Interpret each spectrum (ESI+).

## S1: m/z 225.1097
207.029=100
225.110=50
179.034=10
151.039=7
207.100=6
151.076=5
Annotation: Best ion formula, uncertain: C10H18NaO4+. This scan alone may not settle the call. Much of the strong signal is not assigned to this ion. Observed at 65 s.

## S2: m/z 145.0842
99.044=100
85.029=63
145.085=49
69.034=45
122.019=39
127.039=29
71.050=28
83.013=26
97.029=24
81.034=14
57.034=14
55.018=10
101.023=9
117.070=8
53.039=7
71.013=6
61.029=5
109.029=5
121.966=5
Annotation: Small ions: 101.023 C4H5O3+, 99.044 C5H7O2+, 85.029 C4H5O2+, 71.050 C4H7O+, 71.013 C3H3O2+, 69.034 C4H5O+. Observed at 68 s.

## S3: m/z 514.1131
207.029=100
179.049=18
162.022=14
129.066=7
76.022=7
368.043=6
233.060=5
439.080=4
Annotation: Best ion formula, uncertain: C20H24N3O11S+. Class: Carboxylic acids and derivatives. Observed at 69 s.
Assigned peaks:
- 76.022: C2H6NS+
- 129.066: C5H9N2O2+
- 162.022: C5H8NO3S+
- 207.029: C10H7O5+
- 233.060: C16H9O2+
- 368.043: C15H14NO8S+ (C5H10N2O3 lost)
- 439.080: C18H19N2O9S+ (C2H5NO2 lost)

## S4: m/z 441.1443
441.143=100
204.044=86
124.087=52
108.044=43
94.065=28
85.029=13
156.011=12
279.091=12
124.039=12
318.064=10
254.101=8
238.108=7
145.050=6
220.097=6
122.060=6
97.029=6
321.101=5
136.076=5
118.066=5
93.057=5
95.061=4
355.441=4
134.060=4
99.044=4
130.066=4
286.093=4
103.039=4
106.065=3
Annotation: [M+H]+ of C18H24N4O7S, probably Cc1cc(C)nc(NS(=O)(=O)c2ccc(NC3OC(CO)C(O)C(O)C3O)cc2)n1. Observed at 69 s.
Assigned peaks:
- 85.029: C4H5O2+
- 94.065: C6H8N+
- 95.061: C5H7N2+
- 97.029: C5H5O2+
- 99.044: C5H7O2+
- 103.039: C4H7O3+
- 106.065: C7H8N+
- 108.044: C6H6NO+
- 118.066: C8H8N+
- 122.060: C7H8NO+
- 124.039: C6H6NO2+
- 124.087: C6H10N3+
- 130.066: C9H8N+
- 134.060: C8H8NO+
- 136.076: C8H10NO+
- 145.050: C6H9O4+
- 156.011: C6H6NO2S+
- 220.097: C12H14NO3+
- 238.108: C12H16NO4+
- 279.091: C12H15N4O2S+ (C6H10O5 lost)
- 286.093: C12H16NO7+ (C6H9N3S lost)
- 318.064: C12H16NO7S+ (C6H9N3 lost)
- 441.143: C18H25N4O7S+ precursor
Chance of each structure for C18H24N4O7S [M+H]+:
- Cc1cc(C)nc(NS(=O)(=O)c2ccc(NC3OC(CO)C(O)C(O)C3O)cc2)n1, p=72%
- none of these, p=28%

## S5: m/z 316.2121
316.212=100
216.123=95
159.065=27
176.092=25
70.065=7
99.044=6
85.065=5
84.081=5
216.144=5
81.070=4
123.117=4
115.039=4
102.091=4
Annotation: [M+H]+ of C16H29NO5; best candidate, uncertain: COC(=O)CCC(=O)OCCN1C(C)(C)CC(O)CC1(C)C. Observed at 70 s.
Assigned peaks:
- 70.065: C4H8N+
- 81.070: C6H9+
- 84.081: C5H10N+
- 85.065: C5H9O+
- 99.044: C5H7O2+
- 102.091: C5H12NO+
- 115.039: C5H7O3+
- 123.117: C9H15+ (C7H15NO5 lost)
- 159.065: C7H11O4+ (C9H19NO lost)
- 176.092: C7H14NO4+ (C9H16O lost)
- 216.123: C10H18NO4+ (C6H12O lost)
- 316.212: C16H30NO5+ precursor
Chance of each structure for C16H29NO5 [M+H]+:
- COC(=O)CCC(=O)OCCN1C(C)(C)CC(O)CC1(C)C, p=64%
- C=C(CC(=O)OC)OOCCN1C(C)(C)CC(O)CC1(C)C, p=6%
- COC(=O)CCC(=O)OCCN1C(C)(C)CCC(O)C1(C)C, p=3%
- none of these, p=27%

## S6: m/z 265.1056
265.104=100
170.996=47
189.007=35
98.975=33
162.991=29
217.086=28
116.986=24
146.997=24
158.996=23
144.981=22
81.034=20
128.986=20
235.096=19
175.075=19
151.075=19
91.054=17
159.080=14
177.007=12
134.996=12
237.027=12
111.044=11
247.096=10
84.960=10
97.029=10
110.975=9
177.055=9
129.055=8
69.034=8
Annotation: Small ions: 151.075 C9H11O2+, 111.044 C6H7O2+, 97.029 C5H5O2+, 91.054 C7H7+, 81.034 C5H5O+, 69.034 C4H5O+. Possible markers: 91.054 (benzyl or tropylium). Observed at 72 s.

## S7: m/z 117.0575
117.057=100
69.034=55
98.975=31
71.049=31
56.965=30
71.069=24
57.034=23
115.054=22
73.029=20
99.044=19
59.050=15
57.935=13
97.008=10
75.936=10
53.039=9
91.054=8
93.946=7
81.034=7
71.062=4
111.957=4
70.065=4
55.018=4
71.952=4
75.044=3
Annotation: No annotation. Observed at 72 s.

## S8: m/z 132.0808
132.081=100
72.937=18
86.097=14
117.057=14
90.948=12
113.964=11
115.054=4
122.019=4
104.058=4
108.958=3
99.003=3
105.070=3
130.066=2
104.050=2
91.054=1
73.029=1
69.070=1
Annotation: Best ion formula, uncertain: C9H10N+. Observed at 73 s.

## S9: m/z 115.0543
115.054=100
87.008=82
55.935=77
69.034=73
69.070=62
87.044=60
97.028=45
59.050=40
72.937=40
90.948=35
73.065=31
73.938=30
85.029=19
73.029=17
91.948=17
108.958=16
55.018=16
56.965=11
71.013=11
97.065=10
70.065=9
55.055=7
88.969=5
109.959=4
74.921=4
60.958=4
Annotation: No confident match or formula. Observed at 73 s.

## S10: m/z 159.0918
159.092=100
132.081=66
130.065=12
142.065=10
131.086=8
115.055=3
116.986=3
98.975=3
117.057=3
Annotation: Likely formula C10H10N2 ([M+H]+, ion C10H11N2+). Observed at 73 s.
Assigned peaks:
- 115.055: C9H7+ (CH4N2 lost)
- 130.065: C9H8N+ (CH3N lost)
- 132.081: C9H10N+ (HCN lost)
- 142.065: C10H8N+ (NH3 lost)
- 159.092: C10H11N2+ precursor
Chance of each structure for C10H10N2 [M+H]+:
- 1,2,3,4-tetrahydropyrrolo[2,3-b]indole, c1ccc2c3c([nH]c2c1)NCC3, p=15%
- none of these, p=85%

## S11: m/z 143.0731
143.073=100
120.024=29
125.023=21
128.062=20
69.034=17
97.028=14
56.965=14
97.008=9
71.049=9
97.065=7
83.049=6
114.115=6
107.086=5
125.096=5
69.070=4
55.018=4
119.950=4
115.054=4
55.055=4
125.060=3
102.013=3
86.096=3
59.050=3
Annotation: Small ions: 115.054 C9H7+. Observed at 75 s.

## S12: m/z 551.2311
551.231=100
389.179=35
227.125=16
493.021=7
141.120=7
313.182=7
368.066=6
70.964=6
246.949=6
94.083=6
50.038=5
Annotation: Best ion formula, uncertain: C22H40NaO14+. Observed at 78 s.
Assigned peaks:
- 227.125: C10H20NaO4+
- 389.179: C16H30NaO9+ (C6H10O5 lost)
- 551.231: C22H40NaO14+ precursor

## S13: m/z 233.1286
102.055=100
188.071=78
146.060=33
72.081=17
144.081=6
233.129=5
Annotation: [M+H]+ of C13H16N2O2, probably 2-(dimethylamino)-3-(1H-indol-3-yl)propanoic acid, CN(C)C(Cc1c[nH]c2ccccc12)C(=O)O. Class: Indoles and derivatives. Observed at 81 s.
Assigned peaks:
- 72.081: C4H10N+ (C9H7NO2 lost)
- 102.055: C4H8NO2+ (C9H9N lost)
- 144.081: C10H10N+ (C3H7NO2 lost)
- 146.060: C9H8NO+ (C4H9NO lost)
- 188.071: C11H10NO2+ (C2H7N lost)
- 233.129: C13H17N2O2+ precursor
Chance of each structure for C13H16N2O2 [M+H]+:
- 2-(dimethylamino)-3-(1H-indol-3-yl)propanoic acid, CN(C)C(Cc1c[nH]c2ccccc12)C(=O)O, p=77%
- none of these, p=23%

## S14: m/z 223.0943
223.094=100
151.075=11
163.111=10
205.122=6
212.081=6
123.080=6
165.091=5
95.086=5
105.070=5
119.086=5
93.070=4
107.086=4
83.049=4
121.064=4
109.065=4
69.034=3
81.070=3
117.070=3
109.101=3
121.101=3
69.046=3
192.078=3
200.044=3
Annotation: Best ion formula, uncertain: C10H16NaO4+. This spectrum alone may not be enough to confirm it. Observed at 86 s.
Assigned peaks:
- 69.034: C4H5O+ (C6H11NaO3 lost)
- 81.070: C6H9+ (C4H7NaO4 lost)
- 83.049: C5H7O+ (C5H9NaO3 lost)
- 93.070: C7H9+ (C3H7NaO4 lost)
- 95.086: C7H11+ (C3H5NaO4 lost)
- 105.070: C8H9+ (C2H7NaO4 lost)
- 107.086: C8H11+ (C2H5NaO4 lost)
- 109.065: C7H9O+ (C3H7NaO3 lost)
- 109.101: C8H13+ (C2H3NaO4 lost)
- 117.070: C9H9+ (CH7NaO4 lost)
- 119.086: C9H11+ (CH5NaO4 lost)
- 121.064: C8H9O+ (C2H7NaO3 lost)
- 121.101: C9H13+ (CH3NaO4 lost)
- 123.080: C8H11O+ (C2H5NaO3 lost)
- 151.075: C9H11O2+ (CH5NaO2 lost)
- 165.091: C10H13O2+ (H3NaO2 lost)
- 223.094: C10H16NaO4+ precursor

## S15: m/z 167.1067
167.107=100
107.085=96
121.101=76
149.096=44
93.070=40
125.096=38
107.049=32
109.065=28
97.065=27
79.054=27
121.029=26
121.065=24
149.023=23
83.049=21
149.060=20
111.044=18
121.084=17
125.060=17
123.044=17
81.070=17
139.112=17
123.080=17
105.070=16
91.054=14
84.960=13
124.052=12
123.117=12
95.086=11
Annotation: Likely formula C10H14O2 ([M+H]+, ion C10H15O2+). Observed at 87 s.
Assigned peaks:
- 79.054: C6H7+ (C4H8O2 lost)
- 81.070: C6H9+ (C4H6O2 lost)
- 83.049: C5H7O+ (C5H8O lost)
- 91.054: C7H7+ (C3H8O2 lost)
- 93.070: C7H9+ (C3H6O2 lost)
- 95.086: C7H11+ (C3H4O2 lost)
- 97.065: C6H9O+ (C4H6O lost)
- 105.070: C8H9+ (C2H6O2 lost)
- 107.049: C7H7O+ (C3H8O lost)
- 107.085: C8H11+ (C2H4O2 lost)
- 109.065: C7H9O+ (C3H6O lost)
- 111.044: C6H7O2+ (C4H8 lost)
- 121.065: C8H9O+ (C2H6O lost)
- 121.101: C9H13+ (CH2O2 lost)
- 123.044: C7H7O2+ (C3H8 lost)
- 123.080: C8H11O+ (C2H4O lost)
- 123.117: C9H15+ (CO2 lost)
- 124.052: C7H8O2+•
- 125.060: C7H9O2+ (C3H6 lost)
- 125.096: C8H13O+ (C2H2O lost)
- 139.112: C9H15O+ (CO lost)
- 149.096: C10H13O+ (H2O lost)
- 167.107: C10H15O2+ precursor

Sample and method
Source given for the study: environmental samples
Mass spectrometer: Q Exactive
Method: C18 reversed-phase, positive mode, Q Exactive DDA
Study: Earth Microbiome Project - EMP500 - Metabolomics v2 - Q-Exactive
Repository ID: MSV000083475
